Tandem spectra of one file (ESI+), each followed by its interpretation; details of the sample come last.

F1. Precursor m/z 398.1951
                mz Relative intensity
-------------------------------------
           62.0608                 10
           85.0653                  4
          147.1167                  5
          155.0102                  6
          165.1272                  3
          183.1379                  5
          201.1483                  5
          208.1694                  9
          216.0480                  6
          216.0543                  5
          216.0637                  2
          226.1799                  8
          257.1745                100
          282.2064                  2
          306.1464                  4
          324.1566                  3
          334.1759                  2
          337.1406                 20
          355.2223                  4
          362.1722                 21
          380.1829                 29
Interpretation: Fragments with one fitting formula: 147.1167 C11H15+, 62.0608 C2H8NO+. Ranked ion formulas (unconfirmed): C16H33NO8P+ (score 0.38, explains 94%); C21H29NNaO5+ (score 0.10, explains 93%). tR 607 s.

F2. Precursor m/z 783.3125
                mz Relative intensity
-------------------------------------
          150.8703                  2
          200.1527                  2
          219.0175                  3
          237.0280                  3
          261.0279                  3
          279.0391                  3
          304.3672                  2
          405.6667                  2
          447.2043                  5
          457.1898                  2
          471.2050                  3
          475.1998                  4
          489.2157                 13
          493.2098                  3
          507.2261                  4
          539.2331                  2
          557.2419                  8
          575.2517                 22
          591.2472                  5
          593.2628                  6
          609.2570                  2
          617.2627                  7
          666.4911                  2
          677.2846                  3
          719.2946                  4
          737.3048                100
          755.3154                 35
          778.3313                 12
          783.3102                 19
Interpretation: Losses from the precursor: CO to 755.3154, CH2O2 to 737.3048. tR 608 s.

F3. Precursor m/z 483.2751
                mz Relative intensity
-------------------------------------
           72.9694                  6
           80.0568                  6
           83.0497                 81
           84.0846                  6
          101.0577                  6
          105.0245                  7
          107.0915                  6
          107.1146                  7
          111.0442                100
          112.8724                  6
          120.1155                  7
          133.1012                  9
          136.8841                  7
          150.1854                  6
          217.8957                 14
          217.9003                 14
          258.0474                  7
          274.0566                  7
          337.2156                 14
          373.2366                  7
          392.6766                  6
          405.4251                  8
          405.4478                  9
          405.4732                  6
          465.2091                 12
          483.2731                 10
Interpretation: Losses from the precursor: C6H10O4 to 337.2156. Fragments with one fitting formula: 133.1012 C10H13+, 111.0442 C6H7O2+, 83.0497 C5H7O+. Ranked ion formulas (unconfirmed): C29H39O6+ (score 0.29, explains 44%). tR 609 s.

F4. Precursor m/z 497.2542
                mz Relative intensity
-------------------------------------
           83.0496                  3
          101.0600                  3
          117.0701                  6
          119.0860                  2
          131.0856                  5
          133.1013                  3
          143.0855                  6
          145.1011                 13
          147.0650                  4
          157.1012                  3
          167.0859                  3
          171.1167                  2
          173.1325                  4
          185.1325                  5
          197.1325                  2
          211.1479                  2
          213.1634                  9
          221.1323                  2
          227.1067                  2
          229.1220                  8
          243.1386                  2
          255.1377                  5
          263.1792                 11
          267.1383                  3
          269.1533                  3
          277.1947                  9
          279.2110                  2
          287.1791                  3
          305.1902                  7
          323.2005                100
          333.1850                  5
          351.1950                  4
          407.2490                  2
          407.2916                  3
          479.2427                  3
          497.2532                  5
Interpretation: Tentatively calactin, CC1CC(O)C2(O)OC3CC4(C=O)C(CCC5C4CCC4(C)C(C6=CC(=O)OC6)CCC54O)CC3OC2O1 or a related isomer (C29H40O9, [M+H-2H2O]+). Estimated probability 0.68. tR 610 s.
Candidates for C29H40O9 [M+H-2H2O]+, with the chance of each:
- 25% calactin, CC1CC(O)C2(O)OC3CC4(C=O)C(CCC5C4CCC4(C)C(C6=CC(=O)OC6)CCC54O)CC3OC2O1
- 75% something else
Peaks:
- 117.0701 = C9H9+
- 131.0856 = C10H11+
- 143.0855 = C11H11+
- 145.1011 = C11H13+
- 173.1325 = C13H17+
- 185.1325 = C14H17+
- 213.1634 = C16H21+
- 229.1220 = C15H17O2+
- 255.1377 = C17H19O2+
- 263.1792 = C20H23+
- 277.1947 = C21H25+
- 305.1902 = C22H25O+
- 323.2005 = C22H27O2+
- 333.1850 = C23H25O2+
- 351.1950 = C23H27O3+
- 497.2532 = precursor

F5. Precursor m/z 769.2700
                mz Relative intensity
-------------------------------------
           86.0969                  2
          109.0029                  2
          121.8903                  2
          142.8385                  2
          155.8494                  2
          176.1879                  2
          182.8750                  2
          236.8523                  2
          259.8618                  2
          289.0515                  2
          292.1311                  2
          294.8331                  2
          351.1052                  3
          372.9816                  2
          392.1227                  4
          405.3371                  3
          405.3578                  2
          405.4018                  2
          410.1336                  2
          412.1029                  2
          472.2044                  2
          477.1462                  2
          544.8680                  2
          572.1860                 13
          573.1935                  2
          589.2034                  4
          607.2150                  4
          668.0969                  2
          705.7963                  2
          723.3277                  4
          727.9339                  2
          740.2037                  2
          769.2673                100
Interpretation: Losses from the precursor: C6H10O5 to 607.2150. Fragments with one fitting formula: 86.0969 C5H12N+. tR 610 s.

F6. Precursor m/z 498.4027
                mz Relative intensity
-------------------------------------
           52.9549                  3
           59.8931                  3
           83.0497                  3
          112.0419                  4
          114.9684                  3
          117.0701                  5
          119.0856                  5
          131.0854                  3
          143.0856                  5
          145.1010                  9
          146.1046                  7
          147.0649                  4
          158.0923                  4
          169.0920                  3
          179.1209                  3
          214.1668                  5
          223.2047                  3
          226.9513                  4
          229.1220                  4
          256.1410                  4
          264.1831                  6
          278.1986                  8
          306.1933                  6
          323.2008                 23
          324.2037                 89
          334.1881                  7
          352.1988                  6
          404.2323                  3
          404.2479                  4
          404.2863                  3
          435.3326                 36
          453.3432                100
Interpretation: Fragments with one fitting formula: 145.1010 C11H13+, 119.0856 C9H11+, 117.0701 C9H9+. tR 612 s.

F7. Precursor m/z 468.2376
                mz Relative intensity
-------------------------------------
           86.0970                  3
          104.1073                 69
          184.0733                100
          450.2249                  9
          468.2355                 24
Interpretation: A weak lead: LPC 12:2;O2, C20H38NO9P, [M+H]+. Estimated probability 0.57. tR 614 s.
Peaks:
- 104.1073 = C5H14NO+
- 184.0733 = C5H15NO4P+
- 450.2249 = C20H37NO8P+
- 468.2355 = precursor

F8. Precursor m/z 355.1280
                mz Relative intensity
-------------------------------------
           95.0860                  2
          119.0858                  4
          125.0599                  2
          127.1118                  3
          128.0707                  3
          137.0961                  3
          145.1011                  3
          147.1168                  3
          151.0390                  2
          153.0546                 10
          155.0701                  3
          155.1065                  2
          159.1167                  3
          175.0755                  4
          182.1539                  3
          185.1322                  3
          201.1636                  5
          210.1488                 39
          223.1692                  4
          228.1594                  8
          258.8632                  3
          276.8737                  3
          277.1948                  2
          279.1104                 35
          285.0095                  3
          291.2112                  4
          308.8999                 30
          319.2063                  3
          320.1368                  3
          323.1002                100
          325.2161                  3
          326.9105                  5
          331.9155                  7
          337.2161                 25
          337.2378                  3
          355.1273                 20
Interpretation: Ion C17H20N2NaO5+, likely [M+Na]+ of C17H20N2O5; structure open. Another ion of the same compound would help confirm this. Estimated probability 0.71. tR 616 s.
Peaks:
- 153.0546 = C8H9O3+
- 175.0755 = C11H11O2+
- 279.1104 = C15H16N2NaO2+
- 323.1002 = C16H16N2NaO4+
- 355.1273 = precursor

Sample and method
Sample origin: Euploea core
Acquired on: Q Exactive
Study design: Untargeted metabolomics of a gut segment (midgut, MG1) from the butterfly Euploea core.
Project: Euploeacore ECMG1gutsegment untargeted mzxml
Repository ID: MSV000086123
